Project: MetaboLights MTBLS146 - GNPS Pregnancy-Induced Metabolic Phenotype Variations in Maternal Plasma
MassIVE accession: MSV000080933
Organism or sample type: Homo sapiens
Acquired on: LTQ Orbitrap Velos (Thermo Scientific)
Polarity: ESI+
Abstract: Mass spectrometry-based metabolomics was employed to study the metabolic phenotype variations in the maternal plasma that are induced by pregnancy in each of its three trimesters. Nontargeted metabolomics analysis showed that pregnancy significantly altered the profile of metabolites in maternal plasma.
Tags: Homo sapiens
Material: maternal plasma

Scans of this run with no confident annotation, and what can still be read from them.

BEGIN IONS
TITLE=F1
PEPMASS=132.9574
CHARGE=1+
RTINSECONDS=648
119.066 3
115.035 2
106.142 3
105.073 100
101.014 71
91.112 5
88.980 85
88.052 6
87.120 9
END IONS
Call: Reads as inorganic or metal-containing ion. A better scan would help confirm this.

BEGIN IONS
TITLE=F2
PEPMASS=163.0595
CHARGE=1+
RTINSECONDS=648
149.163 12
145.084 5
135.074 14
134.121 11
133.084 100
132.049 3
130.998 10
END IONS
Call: Best ion formula, uncertain: C6H11O5+. A better scan would help confirm this. Much of the strong signal is not assigned to this ion.

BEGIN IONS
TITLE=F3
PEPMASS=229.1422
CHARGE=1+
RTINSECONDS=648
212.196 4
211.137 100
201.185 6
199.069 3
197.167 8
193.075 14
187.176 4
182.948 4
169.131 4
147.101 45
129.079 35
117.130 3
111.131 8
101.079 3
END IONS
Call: Best ion formula, uncertain: C12H21O4+. A better scan would help confirm this. Much of the strong signal is not assigned to this ion.

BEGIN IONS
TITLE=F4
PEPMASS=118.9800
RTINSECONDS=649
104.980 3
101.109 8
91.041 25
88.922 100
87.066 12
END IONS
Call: Reads as inorganic or metal-containing ion. A better scan would help confirm this.

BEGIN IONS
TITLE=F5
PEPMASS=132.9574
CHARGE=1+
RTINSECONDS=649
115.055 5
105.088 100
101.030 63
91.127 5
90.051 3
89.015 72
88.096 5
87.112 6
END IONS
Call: Reads as inorganic or metal-containing ion. A better scan would help confirm this.

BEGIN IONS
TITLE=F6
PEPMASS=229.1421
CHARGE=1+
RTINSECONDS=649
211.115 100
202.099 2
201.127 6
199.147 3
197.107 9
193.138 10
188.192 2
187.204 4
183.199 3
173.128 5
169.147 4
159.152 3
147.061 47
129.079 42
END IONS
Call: Best ion formula, uncertain: C12H21O4+. A better scan would help confirm this. Much of the strong signal is not assigned to this ion.

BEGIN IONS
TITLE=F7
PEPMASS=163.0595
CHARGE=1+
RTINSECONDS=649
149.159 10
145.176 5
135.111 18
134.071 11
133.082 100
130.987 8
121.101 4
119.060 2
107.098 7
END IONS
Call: Best ion formula, uncertain: C6H11O5+. A better scan would help confirm this. Much of the strong signal is not assigned to this ion.

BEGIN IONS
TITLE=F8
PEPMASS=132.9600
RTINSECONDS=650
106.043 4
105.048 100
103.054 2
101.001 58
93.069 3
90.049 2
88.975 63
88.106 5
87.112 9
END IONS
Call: Reads as inorganic or metal-containing ion. A better scan would help confirm this.

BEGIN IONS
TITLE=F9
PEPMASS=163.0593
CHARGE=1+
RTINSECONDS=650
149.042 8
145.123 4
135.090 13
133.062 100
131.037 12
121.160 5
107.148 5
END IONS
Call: Best ion formula, uncertain: C6H11O5+. A better scan would help confirm this. Much of the strong signal is not assigned to this ion.

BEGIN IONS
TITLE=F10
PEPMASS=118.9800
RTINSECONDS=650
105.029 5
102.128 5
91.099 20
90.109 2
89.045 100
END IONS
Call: Reads as inorganic or metal-containing ion. A better scan would help confirm this.

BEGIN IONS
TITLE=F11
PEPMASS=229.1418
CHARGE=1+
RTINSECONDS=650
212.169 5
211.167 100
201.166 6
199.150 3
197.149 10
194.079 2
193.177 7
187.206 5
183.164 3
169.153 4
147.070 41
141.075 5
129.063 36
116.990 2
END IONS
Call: Best ion formula, uncertain: C12H21O4+. A better scan would help confirm this. Much of the strong signal is not assigned to this ion.

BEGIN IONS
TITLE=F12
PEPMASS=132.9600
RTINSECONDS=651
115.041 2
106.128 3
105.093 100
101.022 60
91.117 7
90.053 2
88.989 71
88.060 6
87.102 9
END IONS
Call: Reads as inorganic or metal-containing ion. A better scan would help confirm this.

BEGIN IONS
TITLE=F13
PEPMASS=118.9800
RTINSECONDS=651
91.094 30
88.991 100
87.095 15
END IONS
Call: Reads as inorganic or metal-containing ion. A better scan would help confirm this.

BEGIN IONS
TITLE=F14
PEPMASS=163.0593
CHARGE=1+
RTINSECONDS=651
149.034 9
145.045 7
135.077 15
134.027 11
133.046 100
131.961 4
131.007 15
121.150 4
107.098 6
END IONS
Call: Best ion formula, uncertain: C6H11O5+. A better scan would help confirm this.

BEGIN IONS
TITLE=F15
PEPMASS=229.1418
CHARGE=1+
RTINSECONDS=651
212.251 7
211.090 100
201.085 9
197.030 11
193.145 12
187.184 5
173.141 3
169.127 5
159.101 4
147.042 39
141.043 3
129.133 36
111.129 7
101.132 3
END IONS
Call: Best ion formula, uncertain: C12H21O4+. A better scan would help confirm this. Much of the strong signal is not assigned to this ion.

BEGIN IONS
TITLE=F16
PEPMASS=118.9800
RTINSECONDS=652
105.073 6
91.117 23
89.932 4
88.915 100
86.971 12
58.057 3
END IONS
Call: Reads as inorganic or metal-containing ion. A better scan would help confirm this.

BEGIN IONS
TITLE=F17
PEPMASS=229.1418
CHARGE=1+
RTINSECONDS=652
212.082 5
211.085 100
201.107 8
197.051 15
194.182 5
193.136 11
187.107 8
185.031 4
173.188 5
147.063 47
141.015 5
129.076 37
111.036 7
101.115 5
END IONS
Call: Best ion formula, uncertain: C12H21O4+. A better scan would help confirm this. Much of the strong signal is not assigned to this ion.

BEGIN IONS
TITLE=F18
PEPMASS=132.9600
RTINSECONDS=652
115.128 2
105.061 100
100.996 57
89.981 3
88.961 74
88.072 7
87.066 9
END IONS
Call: Reads as inorganic or metal-containing ion. A better scan would help confirm this.

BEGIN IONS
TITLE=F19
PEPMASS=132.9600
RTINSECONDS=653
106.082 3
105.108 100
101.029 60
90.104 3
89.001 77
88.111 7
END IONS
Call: Reads as inorganic or metal-containing ion. A better scan would help confirm this.

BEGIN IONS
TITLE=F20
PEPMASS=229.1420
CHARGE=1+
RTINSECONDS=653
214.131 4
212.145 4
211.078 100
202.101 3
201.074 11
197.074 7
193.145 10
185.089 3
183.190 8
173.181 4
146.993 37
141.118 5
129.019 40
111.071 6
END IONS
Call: Best ion formula, uncertain: C12H21O4+. A better scan would help confirm this. Much of the strong signal is not assigned to this ion.

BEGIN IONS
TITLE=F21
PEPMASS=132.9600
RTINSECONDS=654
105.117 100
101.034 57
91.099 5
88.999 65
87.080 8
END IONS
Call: Reads as inorganic or metal-containing ion. A better scan would help confirm this.

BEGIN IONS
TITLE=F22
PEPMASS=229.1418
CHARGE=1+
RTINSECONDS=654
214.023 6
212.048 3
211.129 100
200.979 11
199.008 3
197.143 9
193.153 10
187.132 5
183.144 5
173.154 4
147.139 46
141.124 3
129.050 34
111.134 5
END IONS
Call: Composition C12H21O4+; not identified further. A better scan would help confirm this.

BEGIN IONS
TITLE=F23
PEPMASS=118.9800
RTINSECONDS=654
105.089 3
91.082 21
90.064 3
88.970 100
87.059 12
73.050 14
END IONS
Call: Reads as inorganic or metal-containing ion. A better scan would help confirm this.

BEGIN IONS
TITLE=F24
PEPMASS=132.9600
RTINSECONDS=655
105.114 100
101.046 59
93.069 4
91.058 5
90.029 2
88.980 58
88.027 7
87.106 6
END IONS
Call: Reads as inorganic or metal-containing ion. A better scan would help confirm this.

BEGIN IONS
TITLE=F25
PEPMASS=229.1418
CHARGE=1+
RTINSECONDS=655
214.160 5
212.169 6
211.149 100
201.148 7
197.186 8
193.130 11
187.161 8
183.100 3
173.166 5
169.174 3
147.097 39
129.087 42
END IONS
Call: Best ion formula, uncertain: C12H21O4+. A better scan would help confirm this. Much of the strong signal is not assigned to this ion.

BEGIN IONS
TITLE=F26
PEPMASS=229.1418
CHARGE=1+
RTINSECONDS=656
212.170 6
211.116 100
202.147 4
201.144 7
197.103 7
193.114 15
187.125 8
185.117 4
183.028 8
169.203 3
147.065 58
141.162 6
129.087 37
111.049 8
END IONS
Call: Best ion formula, uncertain: C12H21O4+. A better scan would help confirm this. Much of the strong signal is not assigned to this ion.

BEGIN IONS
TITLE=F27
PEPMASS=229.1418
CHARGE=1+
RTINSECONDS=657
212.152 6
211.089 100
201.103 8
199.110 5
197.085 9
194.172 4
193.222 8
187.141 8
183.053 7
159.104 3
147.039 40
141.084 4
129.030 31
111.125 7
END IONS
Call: Best ion formula, uncertain: C12H21O4+. A better scan would help confirm this. Much of the strong signal is not assigned to this ion.

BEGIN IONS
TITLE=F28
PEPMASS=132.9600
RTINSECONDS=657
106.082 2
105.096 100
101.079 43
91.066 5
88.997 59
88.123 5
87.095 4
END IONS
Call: Reads as inorganic or metal-containing ion. A better scan would help confirm this.

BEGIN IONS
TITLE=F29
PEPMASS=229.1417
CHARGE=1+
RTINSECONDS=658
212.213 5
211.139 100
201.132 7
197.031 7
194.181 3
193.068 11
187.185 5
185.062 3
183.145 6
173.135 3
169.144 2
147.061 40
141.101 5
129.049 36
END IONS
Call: Best ion formula, uncertain: C12H21O4+. A better scan would help confirm this. Much of the strong signal is not assigned to this ion.
